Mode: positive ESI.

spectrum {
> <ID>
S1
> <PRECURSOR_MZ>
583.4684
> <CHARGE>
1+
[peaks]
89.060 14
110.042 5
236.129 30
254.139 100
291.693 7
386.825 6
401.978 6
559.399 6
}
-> Fragments with one fitting formula: 89.060 C4H9O2+. Ranked ion formulas (unconfirmed): C33H63N2O6+, score 0.09. It comes off at 353 s.

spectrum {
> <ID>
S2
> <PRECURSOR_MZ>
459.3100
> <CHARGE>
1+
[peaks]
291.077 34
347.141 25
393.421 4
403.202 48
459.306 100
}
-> Best ion formula, uncertain: C26H44NaO5+. This ion alone may not settle the call. Much of the strong signal is not assigned to this ion. It comes off at 344 s.

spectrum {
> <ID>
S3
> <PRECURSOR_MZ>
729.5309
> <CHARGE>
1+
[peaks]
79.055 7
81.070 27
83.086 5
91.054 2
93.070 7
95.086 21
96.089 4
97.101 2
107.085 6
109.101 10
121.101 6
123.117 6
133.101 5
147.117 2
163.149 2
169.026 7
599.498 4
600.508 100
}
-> Fragments with one fitting formula: 123.117 C9H15+, 121.101 C9H13+, 109.101 C8H13+, 107.085 C8H11+, 95.086 C7H11+, 93.070 C7H9+, 81.070 C6H9+, 79.055 C6H7+. It comes off at 311 s.

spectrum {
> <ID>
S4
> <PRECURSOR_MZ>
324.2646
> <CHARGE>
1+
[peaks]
81.881 6
138.128 98 "C9H16N+ (C9H18N2O2 lost)"
139.889 5
140.955 5
153.184 6
154.123 100 "C9H16NO+ (C9H18N2O lost)"
169.134 89 "C9H17N2O+ (C9H17NO lost)"
312.366 8
}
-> Best ion formula, uncertain: C18H34N3O2+. (p = 0.62). It comes off at 175 s.

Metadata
Acquired on: Q-Exactive
Run type: blank
Title: Corn Time Laps II
